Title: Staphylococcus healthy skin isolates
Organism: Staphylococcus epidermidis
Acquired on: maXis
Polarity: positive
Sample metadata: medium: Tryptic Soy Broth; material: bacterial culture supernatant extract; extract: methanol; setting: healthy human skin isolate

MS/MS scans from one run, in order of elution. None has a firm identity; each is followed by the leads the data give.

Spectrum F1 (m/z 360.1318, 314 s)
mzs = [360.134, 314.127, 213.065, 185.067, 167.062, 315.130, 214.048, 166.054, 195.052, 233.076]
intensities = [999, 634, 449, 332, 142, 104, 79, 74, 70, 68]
ion = ["C21H18N3O3+ (precursor)", "C20H16N3O+ (CH2O2 lost)", "C12H9N2O2+", "", "", "", "C12H8NO3+", "", "", ""]
ID: Tentatively O=C(NC(Cc1ccccc1)C(=O)O)c1nccc2c1[nH]c1ccccc12 (C21H17N3O3, [M+H]+). Class: Carboxylic acids and derivatives. This scan alone may not settle the call.
Chance of each structure for C21H17N3O3 [M+H]+: O=C(NC(Cc1ccccc1)C(=O)O)c1nccc2c1[nH]c1ccccc12, p=0.69 | O=C(NC(Cc1ccccc1)C(=O)O)c1cc2c(cn1)[nH]c1ccccc12, p=0.06 | not listed, p=0.25

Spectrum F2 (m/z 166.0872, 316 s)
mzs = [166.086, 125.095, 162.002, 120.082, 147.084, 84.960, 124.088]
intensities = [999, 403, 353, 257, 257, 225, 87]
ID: Tentative composition C9H12NO2+. This scan alone may not settle the call.

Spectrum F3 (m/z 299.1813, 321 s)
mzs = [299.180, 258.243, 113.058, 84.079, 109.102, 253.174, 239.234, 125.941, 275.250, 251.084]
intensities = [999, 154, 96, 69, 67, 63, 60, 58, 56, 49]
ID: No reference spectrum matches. No formula scored well. Low-mass fragments fit 109.102 C8H13+, 84.079 C5H10N+. Possible markers: 84.079 (lysine or pipecolate immonium).
